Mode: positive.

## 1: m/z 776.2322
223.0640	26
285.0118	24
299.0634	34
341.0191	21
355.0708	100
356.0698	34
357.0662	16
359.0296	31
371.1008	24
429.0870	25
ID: Likely siloxane background ion. Retention time: 634 s.

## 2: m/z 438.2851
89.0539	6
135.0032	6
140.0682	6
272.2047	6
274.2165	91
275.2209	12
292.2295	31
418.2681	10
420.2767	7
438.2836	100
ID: Best ion formula, uncertain: C24H40NO6+. A better scan would help confirm this. Retention time: 283 s.
Assigned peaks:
- m/z 438.2836 precursor
- m/z 274.2165 C18H28NO+

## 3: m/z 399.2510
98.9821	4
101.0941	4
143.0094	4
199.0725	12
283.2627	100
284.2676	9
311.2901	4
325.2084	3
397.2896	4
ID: Best ion formula, uncertain: C18H40O7P+. Much of the strong signal is not assigned to this ion. Retention time: 442 s.

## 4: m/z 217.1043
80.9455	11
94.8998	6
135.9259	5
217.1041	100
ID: Likely inorganic or metal-containing ion. A better scan would help confirm this. Retention time: 699 s.

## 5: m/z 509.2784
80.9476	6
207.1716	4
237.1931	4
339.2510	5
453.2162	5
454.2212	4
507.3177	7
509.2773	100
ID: Best ion formula, uncertain: C29H43NaO4P+. Another ion of the same compound would help confirm this. Retention time: 501 s.

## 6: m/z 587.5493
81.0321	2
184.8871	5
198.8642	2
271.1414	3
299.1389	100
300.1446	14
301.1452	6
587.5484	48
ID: Best ion formula, uncertain: C36H72N2NaO2+. Another ion of the same compound would help confirm this. Retention time: 568 s.

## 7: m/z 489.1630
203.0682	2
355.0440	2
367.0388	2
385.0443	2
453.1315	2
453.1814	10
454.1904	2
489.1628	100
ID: Best ion formula, uncertain: C24H31ClNaO7+. A better scan would help confirm this. Retention time: 267 s.

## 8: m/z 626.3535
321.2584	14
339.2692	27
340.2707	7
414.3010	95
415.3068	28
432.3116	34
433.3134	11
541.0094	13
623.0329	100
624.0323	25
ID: C32H52NO11+; most likely C32H51NO11 as [M+H]+. No structure assigned. Retention time: 322 s.

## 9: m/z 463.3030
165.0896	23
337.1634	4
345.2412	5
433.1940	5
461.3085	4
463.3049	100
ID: Ranked ion formulas (unconfirmed): C27H43O6+ (score 0.11, explains 68%). Retention time: 462 s.

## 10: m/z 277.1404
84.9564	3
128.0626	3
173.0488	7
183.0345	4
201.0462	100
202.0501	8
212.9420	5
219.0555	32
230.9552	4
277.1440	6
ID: The ion is C14H22NaO4+. Another ion of the same compound would help confirm this. Much of the strong signal is not assigned to this ion. Retention time: 335 s.

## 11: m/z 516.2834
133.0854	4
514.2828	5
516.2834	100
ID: Best ion formula, uncertain: C22H46NO10S+. A better scan would help confirm this. Retention time: 269 s.

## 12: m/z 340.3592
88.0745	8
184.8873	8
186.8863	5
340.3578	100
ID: Best ion formula, uncertain: C22H46NO+. A better scan would help confirm this. Retention time: 620 s.

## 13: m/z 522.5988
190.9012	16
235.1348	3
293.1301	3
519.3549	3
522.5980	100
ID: Best ion formula, uncertain: C36H76N+. Retention time: 640 s.

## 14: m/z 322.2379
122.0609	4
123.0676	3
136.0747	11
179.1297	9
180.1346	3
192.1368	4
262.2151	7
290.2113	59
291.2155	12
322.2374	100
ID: [M+H]+ of C19H31NO3; a weak lead is methyl 12-(5-hydroxy-6-methyl-2-pyridinyl)dodecanoate, COC(=O)CCCCCCCCCCCc1ccc(O)c(C)n1 or something close to it. Retention time: 321 s.
Ranked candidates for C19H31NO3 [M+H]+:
- methyl 12-(5-hydroxy-6-methyl-2-pyridinyl)dodecanoate, COC(=O)CCCCCCCCCCCc1ccc(O)c(C)n1 (27%)
- not listed (73%)
Assigned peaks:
- m/z 322.2374 precursor
- m/z 290.2113 C18H28NO2+
- m/z 262.2151 C17H28NO+
- m/z 192.1368 C12H18NO+
- m/z 179.1297 C11H17NO+•
- m/z 136.0747 C8H10NO+

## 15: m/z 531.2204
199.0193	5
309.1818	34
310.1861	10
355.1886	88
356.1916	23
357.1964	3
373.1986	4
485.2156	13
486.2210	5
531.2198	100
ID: C26H36NaO10+; most likely C26H36O10 as [M+Na]+. No structure assigned. Retention time: 360 s.
Assigned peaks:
- m/z 531.2198 precursor
- m/z 199.0193 C6H8NaO6+

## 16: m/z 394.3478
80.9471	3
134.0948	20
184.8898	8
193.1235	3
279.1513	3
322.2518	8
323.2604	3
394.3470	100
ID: [M+H]+ of C28H43N; best candidate, uncertain: DODPA, CC(C)(C)CC(C)(C)c1ccc(Nc2ccc(C(C)(C)CC(C)(C)C)cc2)cc1. Class: Benzene and substituted derivatives. Retention time: 630 s.
Ranked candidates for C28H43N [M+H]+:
- DODPA, CC(C)(C)CC(C)(C)c1ccc(Nc2ccc(C(C)(C)CC(C)(C)C)cc2)cc1 (55%)
- CCCCCC(C)(C)c1ccc(Nc2ccc(C(C)(C)CCCCC)cc2)cc1 (5%)
- not listed (40%)
Assigned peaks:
- m/z 394.3470 precursor
- m/z 323.2604 C23H33N+•
- m/z 322.2518 C23H32N+
- m/z 134.0948 C9H12N+

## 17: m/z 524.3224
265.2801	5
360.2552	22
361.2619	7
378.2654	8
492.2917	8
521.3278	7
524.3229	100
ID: The ion is C28H46NO8+. A better scan would help confirm this. Retention time: 296 s.

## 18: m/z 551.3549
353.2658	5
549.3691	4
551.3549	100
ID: C29H52NaO8+; most likely C29H52O8 as [M+Na]+. No structure assigned. Another ion of the same compound would help confirm this. Retention time: 460 s.

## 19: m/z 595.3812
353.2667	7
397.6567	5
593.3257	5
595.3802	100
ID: The ion is C31H56NaO9+. Another ion of the same compound would help confirm this. Retention time: 460 s.

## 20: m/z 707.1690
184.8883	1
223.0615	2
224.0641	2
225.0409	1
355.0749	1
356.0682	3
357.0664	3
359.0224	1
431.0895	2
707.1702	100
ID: Likely siloxane background ion. A better scan would help confirm this. Retention time: 606 s.

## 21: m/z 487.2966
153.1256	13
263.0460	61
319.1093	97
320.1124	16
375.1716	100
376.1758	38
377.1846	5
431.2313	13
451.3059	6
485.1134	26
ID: [M+H]+ of C29H43O4P; best candidate, uncertain: CC(C)(C)c1cc2c(c(C(C)(C)C)c1)OP(=O)(O)Oc1c(cc(C(C)(C)C)cc1C(C)(C)C)C2. Class: Organic phosphoric acids and derivatives. Retention time: 501 s.
Ranked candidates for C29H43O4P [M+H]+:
- CC(C)(C)c1cc2c(c(C(C)(C)C)c1)OP(=O)(O)Oc1c(cc(C(C)(C)C)cc1C(C)(C)C)C2 (58%)
- not listed (42%)
Assigned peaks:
- m/z 431.2313 C25H36O4P+
- m/z 377.1846 C21H30O4P+
- m/z 375.1716 C21H28O4P+
- m/z 319.1093 C17H20O4P+
- m/z 153.1256 C10H17O+

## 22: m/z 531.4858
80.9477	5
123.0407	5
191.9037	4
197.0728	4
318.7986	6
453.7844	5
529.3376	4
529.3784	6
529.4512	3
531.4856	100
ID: The ion is C32H64N2NaO2+. Another ion of the same compound would help confirm this. Retention time: 673 s.

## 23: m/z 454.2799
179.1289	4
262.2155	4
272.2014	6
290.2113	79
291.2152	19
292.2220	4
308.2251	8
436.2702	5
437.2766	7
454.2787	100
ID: C24H40NO7+; most likely C24H39NO7 as [M+H]+. No structure assigned. Retention time: 274 s.
Assigned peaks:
- m/z 454.2787 precursor
- m/z 290.2113 C18H28NO2+
- m/z 272.2014 C18H26NO+
- m/z 262.2155 C17H28NO+

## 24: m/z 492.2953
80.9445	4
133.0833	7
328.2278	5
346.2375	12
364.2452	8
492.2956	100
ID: Best ion formula, uncertain: C27H42NO7+. Retention time: 281 s.
Assigned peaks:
- m/z 492.2956 precursor
- m/z 364.2452 C21H34NO4+
- m/z 346.2375 C21H32NO3+

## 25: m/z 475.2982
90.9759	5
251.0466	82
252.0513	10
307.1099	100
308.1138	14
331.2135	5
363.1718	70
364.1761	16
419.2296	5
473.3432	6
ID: C28H44O4P+; most likely C28H43O4P as [M+H]+. No structure assigned. Class: Organic phosphoric acids and derivatives. Retention time: 509 s.
Ranked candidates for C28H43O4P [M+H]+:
- bis(2,4-ditert-butylphenyl) hydrogen phosphate, CC(C)(C)c1ccc(OP(=O)(O)Oc2ccc(C(C)(C)C)cc2C(C)(C)C)c(C(C)(C)C)c1 (30%)
- bis(2,6-ditert-butylphenyl) hydrogen phosphate, CC(C)(C)c1cccc(C(C)(C)C)c1OP(=O)(O)Oc1c(C(C)(C)C)cccc1C(C)(C)C (7%)
- CC(C)(C)CC(C)(C)c1ccc(OP(=O)(O)Oc2ccc(C(C)(C)CC(C)(C)C)cc2)cc1 (4%)
- bis(3,5-ditert-butylphenyl) hydrogen phosphate, CC(C)(C)c1cc(OP(=O)(O)Oc2cc(C(C)(C)C)cc(C(C)(C)C)c2)cc(C(C)(C)C)c1 (3%)
- not listed (56%)
Assigned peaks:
- m/z 419.2296 C24H36O4P+
- m/z 363.1718 C20H28O4P+
- m/z 307.1099 C16H20O4P+

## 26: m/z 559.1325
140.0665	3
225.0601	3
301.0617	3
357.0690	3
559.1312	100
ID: Likely siloxane background ion. A better scan would help confirm this. Retention time: 540 s.

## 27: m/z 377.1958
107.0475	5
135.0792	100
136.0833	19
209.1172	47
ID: Likely Bisphenol A bis(2,3-dihydroxypropyl) ether, CC(C)(c1ccc(OCC(O)CO)cc1)c1ccc(OCC(O)CO)cc1 (C21H28O6, [M+H]+). Class: Benzene and substituted derivatives. Retention time: 290 s.
Ranked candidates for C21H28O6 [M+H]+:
- Bisphenol A bis(2,3-dihydroxypropyl) ether, CC(C)(c1ccc(OCC(O)CO)cc1)c1ccc(OCC(O)CO)cc1 (85%)
- not listed (15%)
Assigned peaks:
- m/z 209.1172 C12H17O3+
- m/z 135.0792 C9H11O+
- m/z 107.0475 C7H7O+

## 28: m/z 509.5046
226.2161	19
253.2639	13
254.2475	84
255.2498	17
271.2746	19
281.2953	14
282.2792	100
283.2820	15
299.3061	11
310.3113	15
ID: [M+H]+ of C32H64N2O2; a weak lead is N-[2-(tetradecanoylamino)ethyl]hexadecanamide, CCCCCCCCCCCCCCCC(=O)NCCNC(=O)CCCCCCCCCCCCC or something close to it. Retention time: 671 s.
Ranked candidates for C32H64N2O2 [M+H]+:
- N-[2-(tetradecanoylamino)ethyl]hexadecanamide, CCCCCCCCCCCCCCCC(=O)NCCNC(=O)CCCCCCCCCCCCC (50%)
- not listed (50%)
Assigned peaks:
- m/z 299.3061 C18H39N2O+
- m/z 282.2792 C18H36NO+
- m/z 281.2953 C18H37N2+
- m/z 271.2746 C16H35N2O+
- m/z 254.2475 C16H32NO+
- m/z 253.2639 C16H33N2+
- m/z 226.2161 C14H28NO+

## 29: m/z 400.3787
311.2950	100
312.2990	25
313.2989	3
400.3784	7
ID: [M]+ of C24H50NO3; a weak lead is 2-hydroxyethyl-dimethyl-(2-octadecanoyloxyethyl)azanium, CCCCCCCCCCCCCCCCCC(=O)OCC[N+](C)(C)CCO or something close to it. Retention time: 498 s.
Ranked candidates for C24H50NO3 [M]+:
- 2-hydroxyethyl-dimethyl-(2-octadecanoyloxyethyl)azanium, CCCCCCCCCCCCCCCCCC(=O)OCC[N+](C)(C)CCO (59%)
- not listed (41%)
Assigned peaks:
- m/z 400.3784 precursor
- m/z 311.2950 C20H39O2+

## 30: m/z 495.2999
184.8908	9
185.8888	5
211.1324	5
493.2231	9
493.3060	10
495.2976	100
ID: Best ion formula, uncertain: C33H39N2O2+. Retention time: 591 s.

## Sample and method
Organism or sample type: Homo sapiens
Mass spectrometer: maXis
Preparation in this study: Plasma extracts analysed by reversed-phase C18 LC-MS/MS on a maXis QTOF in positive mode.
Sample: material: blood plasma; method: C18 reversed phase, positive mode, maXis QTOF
Project: ONR - Human-Plasma - QTOF
